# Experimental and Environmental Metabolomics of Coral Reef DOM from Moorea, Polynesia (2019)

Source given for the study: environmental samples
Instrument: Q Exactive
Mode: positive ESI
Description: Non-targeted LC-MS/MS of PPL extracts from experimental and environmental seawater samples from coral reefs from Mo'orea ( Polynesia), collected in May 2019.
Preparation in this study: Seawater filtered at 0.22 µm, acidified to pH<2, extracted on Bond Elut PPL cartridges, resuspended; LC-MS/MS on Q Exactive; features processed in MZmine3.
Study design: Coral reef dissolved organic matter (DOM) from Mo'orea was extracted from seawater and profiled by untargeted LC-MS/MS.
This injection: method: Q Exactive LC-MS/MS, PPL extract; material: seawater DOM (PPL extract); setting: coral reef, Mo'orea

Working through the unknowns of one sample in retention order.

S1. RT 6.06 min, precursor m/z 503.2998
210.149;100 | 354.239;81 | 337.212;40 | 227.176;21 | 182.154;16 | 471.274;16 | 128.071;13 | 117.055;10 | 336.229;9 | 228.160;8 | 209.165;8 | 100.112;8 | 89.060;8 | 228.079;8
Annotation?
Losses from the precursor: CH4O to 471.274. Low-mass fragments fit 128.071 C6H10NO2+, 117.055 C5H9O3+, 100.112 C6H14N+.

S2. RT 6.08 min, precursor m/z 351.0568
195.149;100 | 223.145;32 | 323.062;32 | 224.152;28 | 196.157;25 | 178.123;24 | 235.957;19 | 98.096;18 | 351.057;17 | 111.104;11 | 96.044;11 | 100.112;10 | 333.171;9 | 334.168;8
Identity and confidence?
Losses from the precursor: CO to 323.062. Low-mass fragments fit 100.112 C6H14N+, 98.096 C6H12N+, 96.044 C5H6NO+.

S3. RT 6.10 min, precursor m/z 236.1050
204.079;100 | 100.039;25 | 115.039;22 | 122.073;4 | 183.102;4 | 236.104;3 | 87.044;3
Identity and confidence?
Losses from the precursor: CH4O to 204.079. C10H19ClNO3+; most likely C10H18ClNO3 as [M+H]+. No structure assigned. Likely class: Fatty Acyls. Estimated probability 0.81.
Candidates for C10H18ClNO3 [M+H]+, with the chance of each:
  COC(=O)CCC(=O)NCCCCCCl (in silico) (0.23)
  something else (0.77)

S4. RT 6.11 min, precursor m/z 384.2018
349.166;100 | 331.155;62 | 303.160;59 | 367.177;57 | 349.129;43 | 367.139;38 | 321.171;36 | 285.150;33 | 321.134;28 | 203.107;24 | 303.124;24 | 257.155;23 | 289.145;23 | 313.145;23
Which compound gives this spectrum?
C19H30NO7+; most likely C19H26O7 as [M+NH4]+. No structure assigned.

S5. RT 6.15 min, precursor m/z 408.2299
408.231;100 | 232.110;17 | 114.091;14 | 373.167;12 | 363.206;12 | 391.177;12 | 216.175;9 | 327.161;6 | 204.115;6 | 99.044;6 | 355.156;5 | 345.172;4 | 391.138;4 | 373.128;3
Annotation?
Low-mass fragments fit 114.091 C6H12NO+, 99.044 C5H7O2+.

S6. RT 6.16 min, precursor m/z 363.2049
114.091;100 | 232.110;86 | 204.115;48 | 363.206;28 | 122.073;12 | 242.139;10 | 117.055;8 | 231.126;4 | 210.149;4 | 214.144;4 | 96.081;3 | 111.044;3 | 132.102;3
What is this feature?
Tentative composition C18H32KN2O3+. Another ion of the same compound would help confirm this. Estimated probability 0.55.

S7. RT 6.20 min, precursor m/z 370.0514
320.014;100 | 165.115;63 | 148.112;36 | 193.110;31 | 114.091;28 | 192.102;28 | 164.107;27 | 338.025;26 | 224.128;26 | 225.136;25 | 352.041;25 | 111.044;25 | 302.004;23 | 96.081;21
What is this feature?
Losses from the precursor: H2O to 352.041, CH4O to 338.025. Low-mass fragments fit 164.107 C10H14NO+, 148.112 C10H14N+, 114.091 C6H12NO+. Tentative formulas, best first: C16H17ClNO5S+, score 0.16.

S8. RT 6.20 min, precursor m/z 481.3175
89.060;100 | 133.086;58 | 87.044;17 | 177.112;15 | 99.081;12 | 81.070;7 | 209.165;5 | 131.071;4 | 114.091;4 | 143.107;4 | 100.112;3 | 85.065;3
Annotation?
Low-mass fragments fit 133.086 C6H13O3+, 89.060 C4H9O2+, 87.044 C4H7O2+. Tentative formulas, best first: C27H45O7+, score 0.15.

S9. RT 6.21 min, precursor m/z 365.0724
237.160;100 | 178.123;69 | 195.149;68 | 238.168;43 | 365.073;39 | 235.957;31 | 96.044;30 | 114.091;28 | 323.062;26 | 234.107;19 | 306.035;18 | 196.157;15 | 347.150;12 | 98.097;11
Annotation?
Losses from the precursor: C2H2O to 323.062. Low-mass fragments fit 114.091 C6H12NO+, 98.097 C6H12N+, 96.044 C5H6NO+.

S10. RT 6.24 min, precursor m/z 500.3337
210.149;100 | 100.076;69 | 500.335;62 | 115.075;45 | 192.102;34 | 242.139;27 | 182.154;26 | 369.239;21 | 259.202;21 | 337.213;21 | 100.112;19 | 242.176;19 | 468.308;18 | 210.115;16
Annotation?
Losses from the precursor: CH4O to 468.308. C25H46N3O7+; most likely C25H45N3O7 as [M+H]+. No structure assigned. Estimated probability 0.88.

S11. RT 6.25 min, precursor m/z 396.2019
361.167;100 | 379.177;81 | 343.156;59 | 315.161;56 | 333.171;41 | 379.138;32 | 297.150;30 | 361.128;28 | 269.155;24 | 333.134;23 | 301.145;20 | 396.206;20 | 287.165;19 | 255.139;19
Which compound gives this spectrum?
C20H30NO7+; most likely C20H26O7 as [M+NH4]+. No structure assigned.

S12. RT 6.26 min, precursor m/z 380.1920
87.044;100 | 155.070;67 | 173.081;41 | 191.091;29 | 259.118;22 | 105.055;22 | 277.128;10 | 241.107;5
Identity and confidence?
[M+NH4]+ of C16H26O9, probably CC(O)CC(=O)OC(C)CC(=O)OC(C)CC(=O)OC(C)CC(=O)O. Likely class: Carboxylic acids and derivatives. Estimated probability 0.71.
Candidates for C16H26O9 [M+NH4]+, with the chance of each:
  CC(O)CC(=O)OC(C)CC(=O)OC(C)CC(=O)OC(C)CC(=O)O (0.71)
  something else (0.29)

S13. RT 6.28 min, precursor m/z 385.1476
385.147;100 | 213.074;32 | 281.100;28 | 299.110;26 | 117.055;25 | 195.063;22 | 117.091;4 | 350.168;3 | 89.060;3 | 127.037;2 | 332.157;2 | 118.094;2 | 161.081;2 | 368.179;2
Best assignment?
Tentatively CC(O)CC(=O)OC(C)CC(=O)OC(C)CC(=O)OC(C)CC(=O)O (C16H26O9, [M+Na]+). Estimated probability 0.56.
Candidates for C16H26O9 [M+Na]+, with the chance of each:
  CC(O)CC(=O)OC(C)CC(=O)OC(C)CC(=O)OC(C)CC(=O)O (0.56)
  something else (0.44)

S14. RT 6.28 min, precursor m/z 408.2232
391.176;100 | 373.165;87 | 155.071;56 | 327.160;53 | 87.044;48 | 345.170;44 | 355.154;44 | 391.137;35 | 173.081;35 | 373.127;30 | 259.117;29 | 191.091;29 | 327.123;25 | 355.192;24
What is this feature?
Ion formula C18H34NO9+; adduct and structure open. A better scan would help confirm this. Some main peaks are unassigned, so the spectrum may be mixed.

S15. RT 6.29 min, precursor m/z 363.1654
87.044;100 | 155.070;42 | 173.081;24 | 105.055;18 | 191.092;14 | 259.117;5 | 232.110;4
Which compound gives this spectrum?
Tentatively CC(O)CC(=O)OC(C)CC(=O)OC(C)CC(=O)OC(C)CC(=O)O (C16H26O9, [M+H]+). Likely class: Carboxylic acids and derivatives. Estimated probability 0.64.
Candidates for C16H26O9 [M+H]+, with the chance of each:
  CC(O)CC(=O)OC(C)CC(=O)OC(C)CC(=O)OC(C)CC(=O)O (0.64)
  something else (0.36)

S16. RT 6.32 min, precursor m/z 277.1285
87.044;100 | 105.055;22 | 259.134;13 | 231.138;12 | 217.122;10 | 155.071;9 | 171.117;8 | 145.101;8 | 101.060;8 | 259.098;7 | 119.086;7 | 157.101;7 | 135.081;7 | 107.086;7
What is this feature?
C12H21O7+; most likely C12H20O7 as [M+H]+. No structure assigned. Estimated probability 0.88.
Candidates, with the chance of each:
  3R-[3R-(3R-Hydroxybutyryloxy)-butyryloxy)buteric acid, CC(O)CC(=O)OC(C)CC(=O)OC(C)CC(=O)O as [M+H]+ (0.43)
  CC(O)CC(=O)OCC(O)C(O)COC(=O)CC(C)O as [M+H-H2O]+ (0.04)
  something else (0.53)

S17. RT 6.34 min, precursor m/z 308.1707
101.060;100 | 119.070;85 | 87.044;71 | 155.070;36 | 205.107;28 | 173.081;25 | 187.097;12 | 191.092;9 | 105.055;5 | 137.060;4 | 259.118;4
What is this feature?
Tentatively COC(=O)CC(C)OC(=O)CC(C)OC(=O)CC(C)O (C13H22O7, [M+NH4]+). Likely class: Carboxylic acids and derivatives. Estimated probability 0.51.
Candidates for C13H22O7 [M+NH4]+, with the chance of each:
  COC(=O)CC(C)OC(=O)CC(C)OC(=O)CC(C)O (0.51)
  something else (0.49)

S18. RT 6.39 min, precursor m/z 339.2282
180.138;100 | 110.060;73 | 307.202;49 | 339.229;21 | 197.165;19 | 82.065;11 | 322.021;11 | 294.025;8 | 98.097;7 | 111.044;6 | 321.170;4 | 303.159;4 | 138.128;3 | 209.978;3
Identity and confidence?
Losses from the precursor: CH4O to 307.202. C18H31N2O4+; most likely C18H30N2O4 as [M+H]+. No structure assigned. Estimated probability 0.86.

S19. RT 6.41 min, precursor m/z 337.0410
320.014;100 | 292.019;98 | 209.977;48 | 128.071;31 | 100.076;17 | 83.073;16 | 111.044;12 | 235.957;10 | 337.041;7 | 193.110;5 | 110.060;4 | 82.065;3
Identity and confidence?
Losses from the precursor: NH3 to 320.014, CH3NO to 292.019. Low-mass fragments fit 128.071 C6H10NO2+, 111.044 C6H7O2+, 100.076 C5H10NO+. Tentative formulas, best first: C15H14ClN2O3S+, score 0.53; C8H15N2NaO9P+, score 0.43. Top candidate: [M+H]+ of C15H13ClN2O3S.

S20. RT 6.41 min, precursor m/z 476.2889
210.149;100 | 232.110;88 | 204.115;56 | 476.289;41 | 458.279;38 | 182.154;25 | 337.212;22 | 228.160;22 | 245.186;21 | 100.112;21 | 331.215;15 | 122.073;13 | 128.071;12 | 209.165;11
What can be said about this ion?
Losses from the precursor: H2O to 458.279. Low-mass fragments fit 128.071 C6H10NO2+, 100.112 C6H14N+. Tentative formulas, best first: C27H39N3NaO3+, score 0.17.

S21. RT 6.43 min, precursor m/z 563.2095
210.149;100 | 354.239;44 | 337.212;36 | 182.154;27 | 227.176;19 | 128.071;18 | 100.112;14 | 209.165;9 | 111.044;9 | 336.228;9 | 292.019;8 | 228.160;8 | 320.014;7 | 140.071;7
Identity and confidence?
Low-mass fragments fit 128.071 C6H10NO2+, 111.044 C6H7O2+, 100.112 C6H14N+.

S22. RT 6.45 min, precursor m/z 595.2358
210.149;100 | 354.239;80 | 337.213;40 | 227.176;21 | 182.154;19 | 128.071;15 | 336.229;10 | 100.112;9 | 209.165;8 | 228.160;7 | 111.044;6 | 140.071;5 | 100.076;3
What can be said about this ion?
Low-mass fragments fit 128.071 C6H10NO2+, 111.044 C6H7O2+, 100.112 C6H14N+.

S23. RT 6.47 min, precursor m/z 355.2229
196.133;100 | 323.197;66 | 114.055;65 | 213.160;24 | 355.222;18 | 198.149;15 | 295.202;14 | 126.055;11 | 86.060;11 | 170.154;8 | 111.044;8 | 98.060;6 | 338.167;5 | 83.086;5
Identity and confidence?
Losses from the precursor: CH4O to 323.197, C2H4O2 to 295.202. C18H31N2O5+; most likely C18H30N2O5 as [M+H]+. No structure assigned. Estimated probability 0.76.

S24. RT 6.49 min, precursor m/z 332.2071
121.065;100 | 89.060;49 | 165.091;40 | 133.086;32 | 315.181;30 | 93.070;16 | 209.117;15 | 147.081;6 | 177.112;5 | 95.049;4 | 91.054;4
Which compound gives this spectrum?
Losses from the precursor: NH3 to 315.181. [M+NH4]+ of C16H26O6, probably 2-[2-[2-[2-(2-phenoxyethoxy)ethoxy]ethoxy]ethoxy]ethanol, OCCOCCOCCOCCOCCOc1ccccc1. Likely class: Phenol ethers. Estimated probability 0.76.
Candidates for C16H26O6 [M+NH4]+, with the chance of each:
  2-[2-[2-[2-(2-phenoxyethoxy)ethoxy]ethoxy]ethoxy]ethanol, OCCOCCOCCOCCOCCOc1ccccc1 (0.76)
  something else (0.24)

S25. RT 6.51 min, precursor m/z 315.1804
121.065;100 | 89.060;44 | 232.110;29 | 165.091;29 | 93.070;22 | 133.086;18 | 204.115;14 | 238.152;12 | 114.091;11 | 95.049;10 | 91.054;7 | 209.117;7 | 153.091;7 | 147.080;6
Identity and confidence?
[M+H]+ of C16H26O6; a weak lead is 2-[2-[2-[2-(2-phenoxyethoxy)ethoxy]ethoxy]ethoxy]ethanol, OCCOCCOCCOCCOCCOc1ccccc1 or something close to it. Estimated probability 0.51.
Candidates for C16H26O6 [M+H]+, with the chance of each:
  2-[2-[2-[2-(2-phenoxyethoxy)ethoxy]ethoxy]ethoxy]ethanol, OCCOCCOCCOCCOCCOc1ccccc1 (0.23)
  something else (0.77)

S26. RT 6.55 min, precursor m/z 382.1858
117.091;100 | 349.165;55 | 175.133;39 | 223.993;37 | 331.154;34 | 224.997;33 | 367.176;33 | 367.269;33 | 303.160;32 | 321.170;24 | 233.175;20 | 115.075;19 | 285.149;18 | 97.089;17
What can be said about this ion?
C19H28NO7+; most likely C19H24O7 as [M+NH4]+. No structure assigned. A better scan would help confirm this. Estimated probability 0.88.

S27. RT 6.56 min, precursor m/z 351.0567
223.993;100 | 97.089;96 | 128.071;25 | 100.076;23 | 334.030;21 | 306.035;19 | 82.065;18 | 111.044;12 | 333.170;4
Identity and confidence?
Losses from the precursor: NH3 to 334.030, CH3NO to 306.035. Low-mass fragments fit 128.071 C6H10NO2+, 100.076 C5H10NO+, 82.065 C5H8N+. Tentative formulas, best first: C16H16ClN2O3S+, score 0.58. Top candidate: [M+H]+ of C16H15ClN2O3S.

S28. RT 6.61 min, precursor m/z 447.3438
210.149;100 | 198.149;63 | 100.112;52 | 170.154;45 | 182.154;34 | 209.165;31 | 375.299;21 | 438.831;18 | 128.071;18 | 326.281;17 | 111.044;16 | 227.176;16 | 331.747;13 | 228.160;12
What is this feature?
Low-mass fragments fit 170.154 C10H20NO+, 128.071 C6H10NO2+, 100.112 C6H14N+.

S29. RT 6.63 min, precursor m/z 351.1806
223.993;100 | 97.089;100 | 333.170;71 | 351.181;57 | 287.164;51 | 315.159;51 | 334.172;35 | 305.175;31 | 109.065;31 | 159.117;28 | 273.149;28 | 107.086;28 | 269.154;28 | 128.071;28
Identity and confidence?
Losses from the precursor: H2O to 333.170, 2 H2O to 315.159, CH2O2 to 305.175, CH2O2 + H2O to 287.164. C19H27O6+; most likely C19H26O6 as [M+H]+. No structure assigned. Estimated probability 0.81.
